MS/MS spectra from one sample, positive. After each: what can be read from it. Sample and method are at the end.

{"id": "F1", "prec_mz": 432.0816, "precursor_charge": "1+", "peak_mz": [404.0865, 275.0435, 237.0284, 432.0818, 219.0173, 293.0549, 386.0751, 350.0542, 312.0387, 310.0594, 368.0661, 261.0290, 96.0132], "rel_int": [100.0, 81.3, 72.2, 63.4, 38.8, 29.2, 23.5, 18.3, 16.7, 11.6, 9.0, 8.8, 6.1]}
Losses from the precursor: CO to 404.0865. Formula candidates: C17H23ClN3O4S2+ (96% of fragment height). Observed at 2.0 min.

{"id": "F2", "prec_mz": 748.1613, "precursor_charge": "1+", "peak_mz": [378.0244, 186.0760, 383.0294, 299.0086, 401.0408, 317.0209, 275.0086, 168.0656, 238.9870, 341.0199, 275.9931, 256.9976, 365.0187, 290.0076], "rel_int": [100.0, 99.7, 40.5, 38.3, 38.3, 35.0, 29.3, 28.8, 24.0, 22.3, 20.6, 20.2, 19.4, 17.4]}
Low-mass fragments fit 168.0656 C8H10NO3+. Observed at 2.2 min.

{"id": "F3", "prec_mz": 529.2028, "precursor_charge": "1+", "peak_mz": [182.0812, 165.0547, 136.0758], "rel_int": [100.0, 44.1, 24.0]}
Formula candidates: C23H33N2O12+ (87% of fragment height). Assuming C23H33N2O12+: main product ions: 182.0812 C9H12NO3+, 165.0547 C9H9O3+, 136.0758 C8H10NO+. Observed at 2.2 min.

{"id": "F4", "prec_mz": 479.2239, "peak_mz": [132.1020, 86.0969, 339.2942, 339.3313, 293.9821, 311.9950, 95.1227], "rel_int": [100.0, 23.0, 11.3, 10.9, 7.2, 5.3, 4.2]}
Low-mass fragments fit 132.1020 C6H14NO2+, 86.0969 C5H12N+. Commonly read as 86.0969 (leucine or isoleucine immonium), though other structures fit. Formula candidates: C20H35N2O11+ (52% of fragment height). Observed at 2.3 min.

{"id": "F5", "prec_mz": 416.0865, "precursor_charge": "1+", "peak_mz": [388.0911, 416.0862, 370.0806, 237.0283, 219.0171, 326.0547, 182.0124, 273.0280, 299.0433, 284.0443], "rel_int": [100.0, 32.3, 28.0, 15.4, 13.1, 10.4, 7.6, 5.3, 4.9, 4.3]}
Losses from the precursor: CO to 388.0911, CH2O2 to 370.0806. Observed at 2.3 min.

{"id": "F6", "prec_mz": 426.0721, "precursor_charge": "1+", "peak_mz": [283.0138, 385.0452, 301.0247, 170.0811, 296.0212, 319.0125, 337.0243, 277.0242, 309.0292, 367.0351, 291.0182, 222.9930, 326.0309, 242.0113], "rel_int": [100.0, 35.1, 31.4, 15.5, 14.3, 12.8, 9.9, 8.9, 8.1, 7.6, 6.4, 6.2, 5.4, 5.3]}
Probably not a sample metabolite as such: iron adduct ion, FeC16H22N2O8+. (p = 0.57). Observed at 2.3 min.

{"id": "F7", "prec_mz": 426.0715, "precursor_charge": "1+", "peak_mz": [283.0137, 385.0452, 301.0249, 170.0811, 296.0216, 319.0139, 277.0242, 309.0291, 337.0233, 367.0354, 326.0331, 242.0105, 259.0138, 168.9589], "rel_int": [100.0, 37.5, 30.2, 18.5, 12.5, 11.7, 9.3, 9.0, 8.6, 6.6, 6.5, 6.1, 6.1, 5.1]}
Probably not a sample metabolite as such: iron adduct ion, FeC16H22N2O8+. (p = 0.57). Observed at 2.4 min.

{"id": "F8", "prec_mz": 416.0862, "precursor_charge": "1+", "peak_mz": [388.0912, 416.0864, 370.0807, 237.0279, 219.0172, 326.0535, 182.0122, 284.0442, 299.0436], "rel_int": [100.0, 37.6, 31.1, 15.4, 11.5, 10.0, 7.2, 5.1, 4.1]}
Losses from the precursor: CO to 388.0912, CH2O2 to 370.0807. Observed at 2.4 min.

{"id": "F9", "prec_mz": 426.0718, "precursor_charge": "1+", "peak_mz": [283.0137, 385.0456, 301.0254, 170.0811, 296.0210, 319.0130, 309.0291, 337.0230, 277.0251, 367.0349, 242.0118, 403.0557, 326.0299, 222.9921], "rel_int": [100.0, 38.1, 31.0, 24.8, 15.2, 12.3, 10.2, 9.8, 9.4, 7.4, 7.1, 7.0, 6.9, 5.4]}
Probably not a sample metabolite as such: iron adduct ion, FeC16H22N2O8+. (p = 0.57). Observed at 2.4 min.

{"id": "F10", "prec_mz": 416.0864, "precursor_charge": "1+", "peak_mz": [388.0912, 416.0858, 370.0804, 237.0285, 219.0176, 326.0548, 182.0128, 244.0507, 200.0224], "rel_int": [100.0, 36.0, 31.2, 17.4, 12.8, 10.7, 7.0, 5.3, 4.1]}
Losses from the precursor: CO to 388.0912, CH2O2 to 370.0804. Observed at 2.4 min.

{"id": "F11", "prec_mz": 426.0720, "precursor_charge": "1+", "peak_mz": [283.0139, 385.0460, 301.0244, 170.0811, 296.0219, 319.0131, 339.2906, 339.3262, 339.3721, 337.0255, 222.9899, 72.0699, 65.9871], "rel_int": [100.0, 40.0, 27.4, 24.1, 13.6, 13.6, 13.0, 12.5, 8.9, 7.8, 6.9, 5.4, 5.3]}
Probably not a sample metabolite as such: iron adduct ion, FeC16H22N2O8+. (p = 0.57). Observed at 2.4 min.

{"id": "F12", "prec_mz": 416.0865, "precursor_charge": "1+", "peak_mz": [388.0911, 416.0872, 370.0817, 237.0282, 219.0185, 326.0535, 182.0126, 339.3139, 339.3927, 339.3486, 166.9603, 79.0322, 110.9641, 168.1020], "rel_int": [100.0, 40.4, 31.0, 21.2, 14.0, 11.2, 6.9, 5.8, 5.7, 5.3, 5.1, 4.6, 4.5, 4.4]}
Losses from the precursor: CO to 388.0911, CH2O2 to 370.0817. Observed at 2.4 min.

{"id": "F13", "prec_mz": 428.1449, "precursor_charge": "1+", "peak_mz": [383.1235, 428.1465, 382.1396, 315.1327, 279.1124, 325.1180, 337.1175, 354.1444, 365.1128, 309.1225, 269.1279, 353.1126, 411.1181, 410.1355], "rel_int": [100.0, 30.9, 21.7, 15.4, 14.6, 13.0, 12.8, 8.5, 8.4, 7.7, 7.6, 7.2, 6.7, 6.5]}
C21H22N3O7+; most likely C21H21N3O7 as [M+H]+. No structure assigned. Class: Carboxylic acids and derivatives. (p = 0.86). Observed at 3.1 min.
Ranked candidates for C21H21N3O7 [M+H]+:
  NC1Cc2ccc(O)c(c2)Oc2ccc(cc2)CC(C(=O)O)NC(=O)C(C=O)NC1=O (in silico) (9%)
  NC1Cc2ccc(O)c(c2)Oc2cccc(c2)CC(C(=O)O)NC(=O)C(C=O)NC1=O (in silico) (3%)
  other (88%)
Annotated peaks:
  428.1465: precursor
  411.1181: C21H19N2O7+
  410.1355: C21H20N3O6+
  383.1235: C20H19N2O6+
  382.1396: C20H20N3O5+
  365.1128: C20H17N2O5+
  354.1444: C19H20N3O4+
  353.1126: C19H17N2O5+
  325.1180: C18H17N2O4+
  279.1124: C17H15N2O2+
  269.1279: C16H17N2O2+

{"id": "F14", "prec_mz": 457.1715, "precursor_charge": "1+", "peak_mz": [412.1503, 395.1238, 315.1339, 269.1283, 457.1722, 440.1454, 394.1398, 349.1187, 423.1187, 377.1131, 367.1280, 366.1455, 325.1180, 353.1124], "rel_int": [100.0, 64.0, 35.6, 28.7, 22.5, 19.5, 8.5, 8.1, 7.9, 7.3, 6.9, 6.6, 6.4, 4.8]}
Tentatively NC(=O)CC1NC(=O)C(N)Cc2ccc(O)c(c2)Oc2ccc(cc2)CC(C(=O)O)NC1=O or a related isomer (C22H24N4O7, [M+H]+). Class: Carboxylic acids and derivatives. (p = 0.52). Observed at 3.2 min.
Ranked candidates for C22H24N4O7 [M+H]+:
  NC(=O)CC1NC(=O)C(N)Cc2ccc(O)c(c2)Oc2ccc(cc2)CC(C(=O)O)NC1=O (31%)
  NC(=O)CC1NC(=O)C(N)Cc2ccc(O)c(c2)Oc2cccc(c2)CC(C(=O)O)NC1=O (16%)
  other (53%)
Annotated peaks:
  457.1722: precursor
  440.1454: C22H22N3O7+
  412.1503: C21H22N3O6+
  395.1238: C21H19N2O6+
  394.1398: C21H20N3O5+
  377.1131: C21H17N2O5+
  367.1280: C20H19N2O5+
  366.1455: C20H20N3O4+
  353.1124: C19H17N2O5+
  349.1187: C20H17N2O4+
  325.1180: C18H17N2O4+
  315.1339: C17H19N2O4+
  269.1283: C16H17N2O2+

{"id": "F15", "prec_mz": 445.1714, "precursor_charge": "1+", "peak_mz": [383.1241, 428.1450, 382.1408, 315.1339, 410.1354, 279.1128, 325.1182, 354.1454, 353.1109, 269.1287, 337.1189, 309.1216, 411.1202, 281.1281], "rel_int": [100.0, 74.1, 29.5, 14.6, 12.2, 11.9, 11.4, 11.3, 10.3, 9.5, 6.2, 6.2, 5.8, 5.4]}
Tentative composition C21H25N4O7+. (p = 0.81). Observed at 3.2 min.
Annotated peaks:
  428.1450: C21H22N3O7+
  410.1354: C21H20N3O6+
  383.1241: C20H19N2O6+
  382.1408: C20H20N3O5+
  354.1454: C19H20N3O4+
  337.1189: C19H17N2O4+
  325.1182: C18H17N2O4+
  315.1339: C17H19N2O4+
  281.1281: C17H17N2O2+
  279.1128: C17H15N2O2+
  269.1287: C16H17N2O2+

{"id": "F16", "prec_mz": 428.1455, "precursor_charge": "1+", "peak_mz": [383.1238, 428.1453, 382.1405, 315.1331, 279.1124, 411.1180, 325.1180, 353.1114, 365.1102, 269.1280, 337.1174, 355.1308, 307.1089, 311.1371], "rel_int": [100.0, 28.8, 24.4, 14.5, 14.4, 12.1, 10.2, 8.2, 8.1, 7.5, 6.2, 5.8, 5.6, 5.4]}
C21H22N3O7+; most likely C21H21N3O7 as [M+H]+. No structure assigned. (p = 0.86). Observed at 3.2 min.
Ranked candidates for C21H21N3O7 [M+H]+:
  NC1Cc2ccc(O)c(c2)Oc2ccc(cc2)CC(C(=O)O)NC(=O)C(C=O)NC1=O (in silico) (9%)
  NC1Cc2ccc(O)c(c2)Oc2cccc(c2)CC(C(=O)O)NC(=O)C(C=O)NC1=O (in silico) (3%)
  other (88%)
Annotated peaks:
  428.1453: precursor
  411.1180: C21H19N2O7+
  383.1238: C20H19N2O6+
  382.1405: C20H20N3O5+
  325.1180: C18H17N2O4+
  307.1089: C18H15N2O3+
  279.1124: C17H15N2O2+
  269.1280: C16H17N2O2+

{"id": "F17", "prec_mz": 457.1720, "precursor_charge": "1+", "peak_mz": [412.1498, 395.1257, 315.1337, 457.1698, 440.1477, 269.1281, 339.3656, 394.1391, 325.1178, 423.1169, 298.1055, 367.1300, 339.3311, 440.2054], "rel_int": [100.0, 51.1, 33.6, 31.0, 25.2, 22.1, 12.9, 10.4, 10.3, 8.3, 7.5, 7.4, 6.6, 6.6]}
Tentatively NC(=O)CC1NC(=O)C(N)Cc2ccc(O)c(c2)Oc2ccc(cc2)CC(C(=O)O)NC1=O or a related isomer (C22H24N4O7, [M+H]+). (p = 0.52). Observed at 3.2 min.
Ranked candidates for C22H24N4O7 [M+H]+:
  NC(=O)CC1NC(=O)C(N)Cc2ccc(O)c(c2)Oc2ccc(cc2)CC(C(=O)O)NC1=O (34%)
  NC(=O)CC1NC(=O)C(N)Cc2ccc(O)c(c2)Oc2cccc(c2)CC(C(=O)O)NC1=O (27%)
  other (39%)
Annotated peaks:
  457.1698: precursor
  412.1498: C21H22N3O6+
  394.1391: C21H20N3O5+
  367.1300: C20H19N2O5+
  325.1178: C18H17N2O4+
  315.1337: C17H19N2O4+
  269.1281: C16H17N2O2+

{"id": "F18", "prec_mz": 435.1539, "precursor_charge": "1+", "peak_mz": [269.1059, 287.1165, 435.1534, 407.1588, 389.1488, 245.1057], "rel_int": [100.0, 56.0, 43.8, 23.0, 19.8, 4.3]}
Reads as metal adduct ion. (p = 0.74). Observed at 3.6 min.

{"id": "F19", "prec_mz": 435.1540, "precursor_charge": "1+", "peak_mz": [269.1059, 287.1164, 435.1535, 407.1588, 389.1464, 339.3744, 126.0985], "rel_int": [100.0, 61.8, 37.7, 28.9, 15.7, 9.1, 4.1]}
Reads as metal adduct ion. (p = 0.74). Observed at 3.6 min.

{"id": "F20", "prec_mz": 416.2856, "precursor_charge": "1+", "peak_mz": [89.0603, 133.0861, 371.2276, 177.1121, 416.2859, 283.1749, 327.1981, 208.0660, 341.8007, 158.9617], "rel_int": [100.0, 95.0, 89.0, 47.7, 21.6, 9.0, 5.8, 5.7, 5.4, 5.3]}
C18H42NO9+; most likely C18H38O9 as [M+NH4]+. No structure assigned. Class: Organooxygen compounds. (p = 0.83). Observed at 3.7 min.
Ranked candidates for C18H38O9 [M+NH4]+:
  3,6,9,12,15,18,21,24-octaoxahexacosan-1-ol, CCOCCOCCOCCOCCOCCOCCOCCOCCO (41%)
  other (59%)
Annotated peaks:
  416.2859: precursor
  371.2276: C16H35O9+
  283.1749: C12H27O7+
  177.1121: C8H17O4+
  133.0861: C6H13O3+
  89.0603: C4H9O2+

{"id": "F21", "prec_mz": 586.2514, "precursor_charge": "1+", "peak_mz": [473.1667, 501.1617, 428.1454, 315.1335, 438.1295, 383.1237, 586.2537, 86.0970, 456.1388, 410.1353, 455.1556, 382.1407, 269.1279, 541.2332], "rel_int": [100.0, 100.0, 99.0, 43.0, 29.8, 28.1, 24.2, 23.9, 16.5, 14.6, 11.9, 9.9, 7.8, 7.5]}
Low-mass fragments fit 86.0970 C5H12N+. Commonly read as 86.0970 (leucine or isoleucine immonium), though other structures fit. Observed at 3.7 min.

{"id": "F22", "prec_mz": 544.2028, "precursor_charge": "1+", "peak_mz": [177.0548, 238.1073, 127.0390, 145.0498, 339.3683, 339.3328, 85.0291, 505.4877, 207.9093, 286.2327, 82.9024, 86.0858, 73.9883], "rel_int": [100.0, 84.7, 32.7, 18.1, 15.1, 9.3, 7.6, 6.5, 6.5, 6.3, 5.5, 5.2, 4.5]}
C24H34NO13+; most likely C24H33NO13 as [M+H]+. No structure assigned. Class: Saccharolipids. (p = 0.79). Observed at 3.8 min.
Annotated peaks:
  238.1073: C12H16NO4+
  177.0548: C10H9O3+
  145.0498: C6H9O4+
  127.0390: C6H7O3+
  85.0291: C4H5O2+

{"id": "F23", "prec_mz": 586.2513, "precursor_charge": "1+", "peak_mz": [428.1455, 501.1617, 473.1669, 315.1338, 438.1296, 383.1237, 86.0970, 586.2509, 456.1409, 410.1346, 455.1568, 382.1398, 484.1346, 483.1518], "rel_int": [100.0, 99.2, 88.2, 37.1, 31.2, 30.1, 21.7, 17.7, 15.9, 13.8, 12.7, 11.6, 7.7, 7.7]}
Low-mass fragments fit 86.0970 C5H12N+. Commonly read as 86.0970 (leucine or isoleucine immonium), though other structures fit. Observed at 3.8 min.

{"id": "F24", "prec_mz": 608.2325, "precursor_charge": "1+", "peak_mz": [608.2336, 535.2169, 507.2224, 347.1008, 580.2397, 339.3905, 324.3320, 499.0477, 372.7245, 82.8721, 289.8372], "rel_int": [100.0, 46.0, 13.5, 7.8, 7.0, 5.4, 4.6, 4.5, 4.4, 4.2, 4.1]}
Tentative composition C28H35N5NaO9+. (p = 0.53). Observed at 3.8 min.
Annotated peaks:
  608.2336: precursor
  580.2397: C27H35N5NaO8+
  535.2169: C26H32N4NaO7+
  507.2224: C25H32N4NaO6+
  347.1008: C18H16N2NaO4+

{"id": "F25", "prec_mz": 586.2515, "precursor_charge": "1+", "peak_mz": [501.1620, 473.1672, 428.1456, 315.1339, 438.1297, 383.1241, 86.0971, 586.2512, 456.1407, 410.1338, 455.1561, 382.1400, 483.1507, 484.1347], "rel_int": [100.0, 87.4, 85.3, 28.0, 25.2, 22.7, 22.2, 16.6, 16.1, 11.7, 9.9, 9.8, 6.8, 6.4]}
Not annotated. Observed at 3.8 min.

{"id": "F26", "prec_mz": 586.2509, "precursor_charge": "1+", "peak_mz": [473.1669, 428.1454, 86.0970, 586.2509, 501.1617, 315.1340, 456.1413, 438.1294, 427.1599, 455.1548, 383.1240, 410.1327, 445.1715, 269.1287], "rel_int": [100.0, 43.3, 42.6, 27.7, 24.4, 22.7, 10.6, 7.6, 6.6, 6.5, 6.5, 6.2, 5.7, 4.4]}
Low-mass fragments fit 86.0970 C5H12N+. Commonly read as 86.0970 (leucine or isoleucine immonium), though other structures fit. Observed at 3.8 min.

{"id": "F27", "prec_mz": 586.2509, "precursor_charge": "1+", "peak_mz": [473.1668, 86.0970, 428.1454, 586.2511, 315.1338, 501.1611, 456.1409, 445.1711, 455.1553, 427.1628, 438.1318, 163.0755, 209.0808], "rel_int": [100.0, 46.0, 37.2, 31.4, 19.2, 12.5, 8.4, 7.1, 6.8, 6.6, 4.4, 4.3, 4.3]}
Tentative composition C27H40NO13+. A better scan would help confirm this. (p = 0.72). Observed at 3.8 min.
Annotated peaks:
  586.2511: precursor
  501.1611: C22H29O13+
  473.1668: C21H29O12+
  455.1553: C21H27O11+
  445.1711: C20H29O11+
  209.0808: C11H13O4+
  163.0755: C10H11O2+

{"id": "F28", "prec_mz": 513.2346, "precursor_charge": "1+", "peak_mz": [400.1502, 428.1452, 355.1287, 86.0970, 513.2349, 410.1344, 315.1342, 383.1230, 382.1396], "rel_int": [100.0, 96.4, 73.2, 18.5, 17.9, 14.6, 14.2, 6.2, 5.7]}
Formula candidates: C26H33N4O7+ (93% of fragment height). If right, neutral C26H32N4O7, [M+H]+. Assuming C26H33N4O7+: assigned ions: 428.1452 C21H22N3O7+, 410.1344 C21H20N3O6+, 400.1502 C20H22N3O6+, 383.1230 C20H19N2O6+, 382.1396 C20H20N3O5+, 355.1287 C19H19N2O5+, 315.1342 C17H19N2O4+, 86.0970 C5H12N+. Observed at 3.8 min.

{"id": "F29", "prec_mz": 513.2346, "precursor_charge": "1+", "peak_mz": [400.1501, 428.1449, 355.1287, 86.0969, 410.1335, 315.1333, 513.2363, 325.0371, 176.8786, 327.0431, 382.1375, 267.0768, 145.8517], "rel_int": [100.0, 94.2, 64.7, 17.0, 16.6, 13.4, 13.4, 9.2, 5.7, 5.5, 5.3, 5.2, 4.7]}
Low-mass fragments fit 86.0969 C5H12N+. Commonly read as 86.0969 (leucine or isoleucine immonium), though other structures fit. Formula candidates: C26H33N4O7+ (70% of fragment height). Observed at 3.8 min.

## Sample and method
Source: Bauhinia tomentosa
Mass spectrometer: Orbitrap Fusion
Preparation in this study: Methanolic extracts of plant tissue analysed on an Orbitrap Fusion mass spectrometer.
Method: Orbitrap Fusion
Extract: methanol
Material: seed
Title: Moroidin producing plant extracts
Keywords: moroidin
Repository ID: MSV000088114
